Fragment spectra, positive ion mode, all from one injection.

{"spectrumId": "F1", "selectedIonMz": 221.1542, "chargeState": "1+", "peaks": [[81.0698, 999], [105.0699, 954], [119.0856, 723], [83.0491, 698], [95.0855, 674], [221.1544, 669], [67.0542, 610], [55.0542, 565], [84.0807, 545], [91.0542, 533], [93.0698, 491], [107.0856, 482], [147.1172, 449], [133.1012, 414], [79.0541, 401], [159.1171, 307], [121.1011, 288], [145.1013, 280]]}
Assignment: Small ions: 159.1171 C12H15+, 147.1172 C11H15+, 145.1013 C11H13+, 133.1012 C10H13+, 121.1011 C9H13+, 119.0856 C9H11+, 107.0856 C8H11+, 105.0699 C8H9+, 95.0855 C7H11+, 93.0698 C7H9+, 91.0542 C7H7+, 84.0807 C5H10N+, 83.0491 C5H7O+, 81.0698 C6H9+, 79.0541 C6H7+, 67.0542 C5H7+, 55.0542 C4H7+. No formula scored well. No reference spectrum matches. Retention time: 10.2 min.

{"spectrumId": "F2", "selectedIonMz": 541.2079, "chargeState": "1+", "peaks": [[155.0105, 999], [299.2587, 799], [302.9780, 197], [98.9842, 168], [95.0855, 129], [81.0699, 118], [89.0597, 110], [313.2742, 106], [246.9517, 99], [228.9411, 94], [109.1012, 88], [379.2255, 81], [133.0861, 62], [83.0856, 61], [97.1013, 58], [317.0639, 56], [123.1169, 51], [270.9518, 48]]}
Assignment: Small ions: 133.0861 C6H13O3+, 123.1169 C9H15+, 109.1012 C8H13+, 97.1013 C7H13+, 95.0855 C7H11+, 89.0597 C4H9O2+, 83.0856 C6H11+, 81.0699 C6H9+. No formula scored well. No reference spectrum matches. Retention time: 10.2 min.

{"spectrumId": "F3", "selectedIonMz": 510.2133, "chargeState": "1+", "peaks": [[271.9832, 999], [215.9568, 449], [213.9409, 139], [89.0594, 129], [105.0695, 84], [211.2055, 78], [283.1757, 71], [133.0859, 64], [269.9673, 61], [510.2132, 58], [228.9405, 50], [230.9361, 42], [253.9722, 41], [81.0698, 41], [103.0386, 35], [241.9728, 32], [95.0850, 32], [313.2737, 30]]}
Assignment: Small ions: 133.0859 C6H13O3+, 105.0695 C8H9+, 89.0594 C4H9O2+. No formula scored well. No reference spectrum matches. Retention time: 10.2 min.

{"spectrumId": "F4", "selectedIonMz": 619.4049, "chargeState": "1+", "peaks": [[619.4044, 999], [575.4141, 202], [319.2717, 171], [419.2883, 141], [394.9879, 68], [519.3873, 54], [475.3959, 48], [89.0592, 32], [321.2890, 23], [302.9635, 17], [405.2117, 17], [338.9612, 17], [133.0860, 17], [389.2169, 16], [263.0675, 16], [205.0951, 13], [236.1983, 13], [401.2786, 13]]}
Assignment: Precursor loses CO2 to 575.4141. Small ions: 133.0860 C6H13O3+, 89.0592 C4H9O2+. No formula scored well. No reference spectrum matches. Retention time: 10.2 min.

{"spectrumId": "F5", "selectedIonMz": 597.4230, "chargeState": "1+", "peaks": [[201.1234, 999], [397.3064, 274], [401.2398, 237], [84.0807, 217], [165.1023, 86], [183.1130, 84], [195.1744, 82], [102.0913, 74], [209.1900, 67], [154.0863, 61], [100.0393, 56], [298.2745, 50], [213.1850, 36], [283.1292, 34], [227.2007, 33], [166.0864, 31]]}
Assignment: Tentative composition C31H57N4O7+. Retention time: 10.2 min.
Assigned peaks: 84.0807 C5H10N+ | 100.0393 C4H6NO2+ | 102.0913 C5H12NO+ | 154.0863 C8H12NO2+ | 165.1023 C9H13N2O+ | 183.1130 C9H15N2O2+ | 195.1744 C13H23O+ | 201.1234 C9H17N2O3+ | 209.1900 C14H25O+ | 298.2745 C18H36NO2+ | 397.3064 C22H41N2O4+ | 401.2398 C18H33N4O6+

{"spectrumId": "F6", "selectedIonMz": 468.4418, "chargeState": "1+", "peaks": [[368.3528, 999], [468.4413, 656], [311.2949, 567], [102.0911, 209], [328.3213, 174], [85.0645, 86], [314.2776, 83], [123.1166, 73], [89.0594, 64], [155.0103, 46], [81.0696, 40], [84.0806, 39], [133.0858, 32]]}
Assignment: [M+H]+ of C29H57NO3; a weak lead is CCCCCCCCCCCCCCCCCC(=O)OCCN1C(C)(C)CC(O)CC1(C)C or something close to it. Class: Fatty Acyls. Retention time: 10.2 min.
Structure candidates for C29H57NO3 [M+H]+, most likely first: CCCCCCCCCCCCCCCCCC(=O)OCCN1C(C)(C)CC(O)CC1(C)C (0.70) | none of these (0.30)
Assigned peaks: 85.0645 C5H9O+ | 102.0911 C5H12NO+ | 123.1166 C9H15+ | 311.2949 C20H39O2+ | 328.3213 C20H42NO2+ | 368.3528 C23H46NO2+ | 468.4413 precursor

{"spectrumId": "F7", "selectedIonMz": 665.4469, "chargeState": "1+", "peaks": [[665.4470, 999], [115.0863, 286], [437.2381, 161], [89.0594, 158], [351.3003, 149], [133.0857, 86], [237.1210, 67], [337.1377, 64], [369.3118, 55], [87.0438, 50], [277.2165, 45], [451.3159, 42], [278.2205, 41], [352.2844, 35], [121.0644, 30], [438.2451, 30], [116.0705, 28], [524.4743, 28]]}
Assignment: Tentative composition C32H66NaO12+. Another ion of the same compound would help confirm this. Retention time: 10.2 min.

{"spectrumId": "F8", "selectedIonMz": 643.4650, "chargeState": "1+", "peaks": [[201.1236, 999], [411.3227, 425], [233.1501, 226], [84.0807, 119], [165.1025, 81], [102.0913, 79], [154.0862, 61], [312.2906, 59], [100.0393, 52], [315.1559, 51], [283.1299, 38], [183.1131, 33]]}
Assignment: Small ions: 165.1025 C9H13N2O+, 154.0862 C8H12NO2+, 102.0913 C5H12NO+, 100.0393 C4H6NO2+, 84.0807 C5H10N+. Formula candidates: C33H63N4O8+ (100% of fragment height). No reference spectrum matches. Retention time: 10.2 min.

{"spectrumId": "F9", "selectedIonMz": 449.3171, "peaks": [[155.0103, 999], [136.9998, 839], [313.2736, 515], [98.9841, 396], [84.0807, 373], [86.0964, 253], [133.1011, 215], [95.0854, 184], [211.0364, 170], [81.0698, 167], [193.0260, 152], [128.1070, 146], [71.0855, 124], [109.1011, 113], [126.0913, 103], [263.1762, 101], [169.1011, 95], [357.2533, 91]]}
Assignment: Small ions: 169.1011 C13H13+, 133.1011 C10H13+, 128.1070 C7H14NO+, 126.0913 C7H12NO+, 109.1011 C8H13+, 95.0854 C7H11+, 86.0964 C5H12N+, 84.0807 C5H10N+, 81.0698 C6H9+, 71.0855 C5H11+. No formula scored well. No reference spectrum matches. Retention time: 10.2 min.

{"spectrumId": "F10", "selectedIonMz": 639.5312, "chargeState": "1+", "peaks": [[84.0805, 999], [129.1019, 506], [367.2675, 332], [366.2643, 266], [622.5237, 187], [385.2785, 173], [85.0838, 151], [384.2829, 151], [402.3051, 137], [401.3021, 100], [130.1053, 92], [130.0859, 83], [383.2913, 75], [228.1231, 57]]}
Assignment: Ion C37H71N2O6+, likely [M+H]+ of C37H70N2O6; structure open. Class: Carboxylic acids and derivatives. Retention time: 10.2 min.
Assigned peaks: 84.0805 C5H10N+ | 129.1019 C6H13N2O+ | 130.0859 C6H12NO2+ | 228.1231 C11H18NO4+ | 366.2643 C21H36NO4+ | 383.2913 C21H39N2O4+ | 401.3021 C21H41N2O5+

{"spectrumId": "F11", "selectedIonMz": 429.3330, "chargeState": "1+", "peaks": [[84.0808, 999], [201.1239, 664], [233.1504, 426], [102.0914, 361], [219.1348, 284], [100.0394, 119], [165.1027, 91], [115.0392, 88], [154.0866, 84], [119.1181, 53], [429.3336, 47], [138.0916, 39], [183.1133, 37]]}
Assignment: Ion C23H45N2O5+, likely [M+H]+ of C23H44N2O5; structure open. This scan alone may not settle the call. Retention time: 10.2 min.
Structure candidates for C23H44N2O5 [M+H]+, most likely first: CCCCCCCCCCCCCC(O)CC(=O)NC(CCCNC(C)=O)C(=O)O (in silico) (0.07) | CCCCCCCCCCCCCC(O)CC(=O)NCCCC(NC(C)=O)C(=O)O (in silico) (0.03) | none of these (0.90)
Assigned peaks: 84.0808 C5H10N+ | 100.0394 C4H6NO2+ | 102.0914 C5H12NO+ | 115.0392 C5H7O3+ | 119.1181 C5H15N2O+ | 154.0866 C8H12NO2+ | 165.1027 C9H13N2O+ | 201.1239 C9H17N2O3+ | 219.1348 C9H19N2O4+ | 233.1504 C10H21N2O4+ | 429.3336 precursor

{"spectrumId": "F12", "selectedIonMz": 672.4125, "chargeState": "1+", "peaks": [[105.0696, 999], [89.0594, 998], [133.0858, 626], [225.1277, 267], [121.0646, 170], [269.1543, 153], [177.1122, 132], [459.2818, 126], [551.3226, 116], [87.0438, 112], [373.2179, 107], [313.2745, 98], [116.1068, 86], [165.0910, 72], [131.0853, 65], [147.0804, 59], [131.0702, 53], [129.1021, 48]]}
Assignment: Tentative composition C38H58NO9+. This scan alone may not settle the call. Retention time: 10.3 min.
Structure candidates for C38H54O9 [M+NH4]+, most likely first: CC(OCCOCCOCCOCCOCCOCCOCCOCCOc1ccc(C(C)c2ccccc2)cc1)c1ccccc1 (in silico) (0.10) | none of these (0.90)
Assigned peaks: 87.0438 C4H7O2+ | 105.0696 C8H9+ | 121.0646 C8H9O+ | 131.0702 C6H11O3+ | 131.0853 C10H11+ | 147.0804 C10H11O+ | 165.0910 C10H13O2+ | 225.1277 C16H17O+ | 269.1543 C18H21O2+ | 313.2745 C19H37O3+ | 459.2818 C23H41NO8+• | 551.3226 C30H47O9+

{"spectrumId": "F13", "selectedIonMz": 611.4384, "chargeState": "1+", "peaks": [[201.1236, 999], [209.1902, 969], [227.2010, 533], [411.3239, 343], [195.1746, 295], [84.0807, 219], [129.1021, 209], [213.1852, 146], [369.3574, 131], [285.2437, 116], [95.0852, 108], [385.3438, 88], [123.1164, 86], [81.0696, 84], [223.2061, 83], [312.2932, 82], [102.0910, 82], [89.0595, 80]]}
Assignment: Small ions: 129.1021 C6H13N2O+, 123.1164 C9H15+, 95.0852 C7H11+, 89.0595 C4H9O2+, 84.0807 C5H10N+, 81.0696 C6H9+. No formula scored well. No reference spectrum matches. Retention time: 10.3 min.

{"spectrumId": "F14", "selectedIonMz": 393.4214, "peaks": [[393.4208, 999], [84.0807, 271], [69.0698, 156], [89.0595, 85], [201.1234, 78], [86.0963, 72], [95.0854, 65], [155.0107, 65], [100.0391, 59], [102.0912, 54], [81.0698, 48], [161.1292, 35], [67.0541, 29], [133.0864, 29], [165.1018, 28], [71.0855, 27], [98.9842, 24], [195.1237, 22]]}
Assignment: Small ions: 133.0864 C6H13O3+, 102.0912 C5H12NO+, 100.0391 C4H6NO2+, 95.0854 C7H11+, 89.0595 C4H9O2+, 86.0963 C5H12N+, 84.0807 C5H10N+, 81.0698 C6H9+, 71.0855 C5H11+, 69.0698 C5H9+, 67.0541 C5H7+. No formula scored well. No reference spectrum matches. Retention time: 10.3 min.

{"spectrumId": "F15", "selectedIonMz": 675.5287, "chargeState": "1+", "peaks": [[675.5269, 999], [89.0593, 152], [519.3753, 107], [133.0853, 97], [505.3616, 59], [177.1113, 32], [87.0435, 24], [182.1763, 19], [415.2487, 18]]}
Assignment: Small ions: 89.0593 C4H9O2+, 87.0435 C4H7O2+. No formula scored well. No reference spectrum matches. Retention time: 10.3 min.

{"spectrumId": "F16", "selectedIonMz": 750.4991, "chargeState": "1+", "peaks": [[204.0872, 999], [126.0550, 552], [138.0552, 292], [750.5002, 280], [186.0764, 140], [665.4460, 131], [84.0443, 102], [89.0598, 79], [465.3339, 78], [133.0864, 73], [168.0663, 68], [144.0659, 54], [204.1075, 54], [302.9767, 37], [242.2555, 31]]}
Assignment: Small ions: 168.0663 C8H10NO3+, 144.0659 C6H10NO3+, 138.0552 C7H8NO2+, 133.0864 C6H13O3+, 126.0550 C6H8NO2+, 89.0598 C4H9O2+, 84.0443 C4H6NO+. Formula candidates: C42H74NO6P2+ (91% of fragment height). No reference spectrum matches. Retention time: 10.3 min.

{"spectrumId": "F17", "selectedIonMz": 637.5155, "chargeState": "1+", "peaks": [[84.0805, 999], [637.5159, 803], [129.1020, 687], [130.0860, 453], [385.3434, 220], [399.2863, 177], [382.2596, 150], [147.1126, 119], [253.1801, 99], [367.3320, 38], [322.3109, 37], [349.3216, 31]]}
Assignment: Tentative composition C37H69N2O6+. Retention time: 10.4 min.
Assigned peaks: 84.0805 C5H10N+ | 129.1020 C6H13N2O+ | 130.0860 C6H12NO2+ | 147.1126 C6H15N2O2+ | 253.1801 C15H25O3+ | 382.2596 C21H36NO5+ | 385.3434 C22H45N2O3+ | 399.2863 C21H39N2O5+ | 637.5159 precursor

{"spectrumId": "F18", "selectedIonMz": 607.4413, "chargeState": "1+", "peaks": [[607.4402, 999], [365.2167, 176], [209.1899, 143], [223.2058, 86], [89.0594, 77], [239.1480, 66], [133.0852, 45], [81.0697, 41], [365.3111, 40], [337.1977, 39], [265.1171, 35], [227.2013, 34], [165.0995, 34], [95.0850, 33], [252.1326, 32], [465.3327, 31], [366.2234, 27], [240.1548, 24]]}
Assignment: Small ions: 95.0850 C7H11+, 89.0594 C4H9O2+, 81.0697 C6H9+. No formula scored well. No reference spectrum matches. Retention time: 10.4 min.

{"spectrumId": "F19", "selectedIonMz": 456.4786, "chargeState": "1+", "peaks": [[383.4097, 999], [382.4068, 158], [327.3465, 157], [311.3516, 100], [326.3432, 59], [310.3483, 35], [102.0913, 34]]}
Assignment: Tentative composition C29H62NO2+. This scan alone may not settle the call. Retention time: 10.5 min.

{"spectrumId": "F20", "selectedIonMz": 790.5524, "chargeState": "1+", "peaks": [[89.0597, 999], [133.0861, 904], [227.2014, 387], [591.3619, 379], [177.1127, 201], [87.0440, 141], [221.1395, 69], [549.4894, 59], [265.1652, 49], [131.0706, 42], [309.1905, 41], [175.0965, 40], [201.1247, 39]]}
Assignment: [M+NH4]+ of C38H76O15; a weak lead is CCCCCCCCCCCC(=O)OCCOCCOCCOCCOCCOCCOCCOCCOCCOCCOCCOCCOCCO or something close to it. This scan alone may not settle the call. Retention time: 10.5 min.
Structure candidates for C38H76O15 [M+NH4]+, most likely first: CCCCCCCCCCCC(=O)OCCOCCOCCOCCOCCOCCOCCOCCOCCOCCOCCOCCOCCO (0.66) | none of these (0.34)
Assigned peaks: 87.0440 C4H7O2+ | 89.0597 C4H9O2+ | 131.0706 C6H11O3+ | 133.0861 C6H13O3+ | 175.0965 C8H15O4+ | 177.1127 C8H17O4+ | 221.1395 C10H21O5+ | 227.2014 C14H27O2+ | 265.1652 C12H25O6+ | 309.1905 C14H29O7+ | 549.4894 C35H65O4+

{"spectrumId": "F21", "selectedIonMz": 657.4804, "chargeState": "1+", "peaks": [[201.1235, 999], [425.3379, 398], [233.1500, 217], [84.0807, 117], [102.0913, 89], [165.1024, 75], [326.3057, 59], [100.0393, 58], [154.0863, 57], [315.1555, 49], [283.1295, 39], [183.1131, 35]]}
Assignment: Small ions: 165.1024 C9H13N2O+, 154.0863 C8H12NO2+, 102.0913 C5H12NO+, 100.0393 C4H6NO2+, 84.0807 C5H10N+. Formula candidates: C34H65N4O8+ (100% of fragment height). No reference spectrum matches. Retention time: 10.5 min.

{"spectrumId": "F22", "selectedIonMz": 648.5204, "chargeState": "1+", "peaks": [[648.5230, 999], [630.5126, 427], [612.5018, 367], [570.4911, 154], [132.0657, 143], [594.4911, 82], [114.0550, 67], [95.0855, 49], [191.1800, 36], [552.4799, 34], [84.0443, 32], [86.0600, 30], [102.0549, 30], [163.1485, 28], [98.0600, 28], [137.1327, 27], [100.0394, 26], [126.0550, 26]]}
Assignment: Ion C39H70NO6+, likely [M+H]+ of C39H69NO6; structure open. Retention time: 10.5 min.

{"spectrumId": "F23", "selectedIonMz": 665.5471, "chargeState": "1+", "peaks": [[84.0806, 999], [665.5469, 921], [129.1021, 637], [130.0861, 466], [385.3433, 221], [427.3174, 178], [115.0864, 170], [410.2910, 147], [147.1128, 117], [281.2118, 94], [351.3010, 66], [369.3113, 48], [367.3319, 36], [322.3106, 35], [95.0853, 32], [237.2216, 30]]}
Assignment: Tentative composition C39H73N2O6+. Retention time: 10.5 min.
Assigned peaks: 84.0806 C5H10N+ | 115.0864 C5H11N2O+ | 129.1021 C6H13N2O+ | 130.0861 C6H12NO2+ | 147.1128 C6H15N2O2+ | 281.2118 C17H29O3+ | 351.3010 C21H39N2O2+ | 369.3113 C21H41N2O3+ | 385.3433 C22H45N2O3+ | 410.2910 C23H40NO5+ | 427.3174 C23H43N2O5+ | 665.5469 precursor

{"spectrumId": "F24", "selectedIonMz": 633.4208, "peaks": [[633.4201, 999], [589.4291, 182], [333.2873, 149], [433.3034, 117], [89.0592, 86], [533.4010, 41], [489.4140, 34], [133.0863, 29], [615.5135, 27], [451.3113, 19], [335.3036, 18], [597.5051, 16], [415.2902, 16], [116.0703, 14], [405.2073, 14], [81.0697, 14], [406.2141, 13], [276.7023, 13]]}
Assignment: Precursor loses CO2 to 589.4291. Small ions: 133.0863 C6H13O3+, 116.0703 C5H10NO2+, 89.0592 C4H9O2+, 81.0697 C6H9+. No formula scored well. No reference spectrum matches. Retention time: 10.5 min.

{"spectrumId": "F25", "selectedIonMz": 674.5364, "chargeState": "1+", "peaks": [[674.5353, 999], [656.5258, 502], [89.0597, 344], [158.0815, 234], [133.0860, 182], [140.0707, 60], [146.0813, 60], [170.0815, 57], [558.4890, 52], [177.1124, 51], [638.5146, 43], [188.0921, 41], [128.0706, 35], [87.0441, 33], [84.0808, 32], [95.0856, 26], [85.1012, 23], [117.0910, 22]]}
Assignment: Tentative composition C41H72NO6+. Retention time: 10.5 min.
Assigned peaks: 84.0808 C5H10N+ | 85.1012 C6H13+ | 87.0441 C4H7O2+ | 95.0856 C7H11+ | 117.0910 C6H13O2+ | 128.0706 C6H10NO2+ | 140.0707 C7H10NO2+ | 146.0813 C6H12NO3+ | 158.0815 C7H12NO3+ | 170.0815 C8H12NO3+ | 188.0921 C8H14NO4+ | 558.4890 C36H64NO3+ | 638.5146 C41H68NO4+ loss of 2 H2O | 656.5258 C41H70NO5+ loss of H2O | 674.5353 precursor

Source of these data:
Source: Streptomyces coelicolor
Acquired on: Orbitrap ID-X
This injection: method: Orbitrap ID-X LC-MS/MS; extract: butanol
Data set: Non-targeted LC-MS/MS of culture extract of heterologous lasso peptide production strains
